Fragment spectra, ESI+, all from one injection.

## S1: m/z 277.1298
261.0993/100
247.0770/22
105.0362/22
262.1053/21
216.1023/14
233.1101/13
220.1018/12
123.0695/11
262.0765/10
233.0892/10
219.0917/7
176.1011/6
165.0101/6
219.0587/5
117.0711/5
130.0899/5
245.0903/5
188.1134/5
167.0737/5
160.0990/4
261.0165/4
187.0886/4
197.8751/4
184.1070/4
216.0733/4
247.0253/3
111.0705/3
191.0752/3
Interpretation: Composition C13H17N4O3+; not identified further. This scan alone may not settle the call. Retention 70 s.

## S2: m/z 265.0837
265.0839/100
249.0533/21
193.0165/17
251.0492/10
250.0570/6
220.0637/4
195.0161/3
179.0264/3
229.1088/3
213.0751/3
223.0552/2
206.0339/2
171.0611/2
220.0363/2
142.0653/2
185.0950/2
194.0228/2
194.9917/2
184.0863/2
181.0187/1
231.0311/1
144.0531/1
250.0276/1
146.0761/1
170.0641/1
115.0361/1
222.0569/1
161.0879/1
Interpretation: Mass differences fit CH3NO to 220.0637. Low-mass fragments fit 142.0653 C10H8N+. No formula scored well. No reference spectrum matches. Retention 186 s.

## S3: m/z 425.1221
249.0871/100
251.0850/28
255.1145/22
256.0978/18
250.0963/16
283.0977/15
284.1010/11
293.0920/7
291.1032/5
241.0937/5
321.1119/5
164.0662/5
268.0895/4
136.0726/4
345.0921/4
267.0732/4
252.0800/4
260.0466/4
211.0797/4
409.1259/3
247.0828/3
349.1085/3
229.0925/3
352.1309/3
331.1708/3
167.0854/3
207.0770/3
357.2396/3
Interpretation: No formula scored well. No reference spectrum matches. Retention 173 s.

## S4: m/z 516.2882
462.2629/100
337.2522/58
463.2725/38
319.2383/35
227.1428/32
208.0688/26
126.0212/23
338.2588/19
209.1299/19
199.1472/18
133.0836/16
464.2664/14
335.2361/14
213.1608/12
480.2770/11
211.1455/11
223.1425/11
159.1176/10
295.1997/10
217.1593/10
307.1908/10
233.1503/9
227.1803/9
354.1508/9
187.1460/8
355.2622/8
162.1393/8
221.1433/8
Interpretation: No formula scored well. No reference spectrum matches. Retention 228 s.

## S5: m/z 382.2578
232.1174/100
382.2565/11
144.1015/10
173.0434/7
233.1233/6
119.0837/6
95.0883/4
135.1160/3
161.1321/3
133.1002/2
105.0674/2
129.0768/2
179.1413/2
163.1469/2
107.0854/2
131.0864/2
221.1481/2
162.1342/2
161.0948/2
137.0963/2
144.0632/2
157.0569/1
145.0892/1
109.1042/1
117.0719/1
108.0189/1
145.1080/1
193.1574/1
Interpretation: Ranked ion formulas (unconfirmed): C21H36NO5+ 0.68. Under C21H36NO5+: assigned ions: 232.1174 C10H18NO5+, 173.0434 C7H9O5+, 144.1015 C7H14NO2+. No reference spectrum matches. Retention 277 s.

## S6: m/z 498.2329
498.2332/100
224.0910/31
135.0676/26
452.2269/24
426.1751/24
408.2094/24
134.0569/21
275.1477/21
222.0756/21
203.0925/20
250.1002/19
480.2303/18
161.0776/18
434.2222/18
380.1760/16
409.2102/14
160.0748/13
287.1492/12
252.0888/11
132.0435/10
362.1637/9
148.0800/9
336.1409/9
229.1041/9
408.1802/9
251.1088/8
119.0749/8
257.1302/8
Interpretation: Mass differences fit CH2O2 to 452.2269. No formula scored well. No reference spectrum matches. Retention 204 s.

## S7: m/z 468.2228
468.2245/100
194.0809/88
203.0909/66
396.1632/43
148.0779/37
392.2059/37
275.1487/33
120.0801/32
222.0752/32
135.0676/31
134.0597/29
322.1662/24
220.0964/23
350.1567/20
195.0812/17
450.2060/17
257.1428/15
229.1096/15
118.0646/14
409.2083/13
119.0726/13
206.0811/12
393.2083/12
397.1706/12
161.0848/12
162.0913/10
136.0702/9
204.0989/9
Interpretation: Tentative composition C24H30N5O5+. Estimated probability 0.56. Retention 219 s.
Peak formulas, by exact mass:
118.0646 C8H8N+
119.0726 C8H9N+•
120.0801 C8H10N+
134.0597 C8H8NO+
135.0676 C8H9NO+•
162.0913 C10H12NO+
194.0809 C10H12NO3+
203.0909 C9H15O5+
206.0811 C11H12NO3+
220.0964 C12H14NO3+
222.0752 C11H12NO4+
229.1096 C14H15NO2+•
275.1487 C14H19N4O2+
322.1662 C18H20N5O+
350.1567 C16H22N4O5+•
392.2059 C22H26N5O2+
409.2083 C22H27N5O3+•
468.2245 C24H30N5O5+ (precursor)
Possible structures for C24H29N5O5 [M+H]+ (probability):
0.34 Cc1[nH]c(C(=O)Nc2ccc(NC(=O)Nc3cc(C(C)(C)C)on3)cc2)c(C)c1CCC(=O)O
0.66 other

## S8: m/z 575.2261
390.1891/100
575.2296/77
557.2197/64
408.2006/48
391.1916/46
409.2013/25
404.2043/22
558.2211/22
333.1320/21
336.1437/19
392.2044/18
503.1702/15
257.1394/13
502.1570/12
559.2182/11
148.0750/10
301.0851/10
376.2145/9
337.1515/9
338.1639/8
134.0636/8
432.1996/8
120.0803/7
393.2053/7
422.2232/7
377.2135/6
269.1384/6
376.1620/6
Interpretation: Tentative composition C34H31N4O5+. Retention 191 s.

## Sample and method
Source given for the study: animalia
MS platform: maXis
Preparation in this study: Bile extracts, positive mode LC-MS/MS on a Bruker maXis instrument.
Material: bile
Method: positive mode LC-MS/MS, maXis
Title: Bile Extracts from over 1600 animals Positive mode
